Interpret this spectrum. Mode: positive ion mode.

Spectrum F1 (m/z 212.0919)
strong (>30%): 86.0966 110.0238 [C5H4NO2+] 69.0703 [C5H9+] 166.0865 [C9H12NO2+ (loss of CH2O2)] 149.0601 [C9H9O2+ (loss of CH5NO2)] 72.0811 [C4H10N+] 84.0810 [C5H10N+] 120.0809 70.0655 [C4H8N+] 212.0914 [C10H14NO4+ precursor] 105.0336 [C7H5O+] 156.0770
medium (5-30%): 89.0599 [C4H9O2+] 110.0714
What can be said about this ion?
Composition C10H14NO4+; not identified further. Retention time: 0.6 min.

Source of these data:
Species: Mus musculus
MS platform: QExactive
Preparation in this study: Fecal pellets dried, homogenized, extracted with 50% methanol, resuspended in 50:50 methanol/water. UHPLC Kinetex C18 with water/acetonitrile 0.1% formic acid gradient, Q Exactive, positive mode, data-dependent MS2.
Time: 1 week
Strain: DBA/2J
Material: feces
Data set: Mouse Paroxetine administration
Accession: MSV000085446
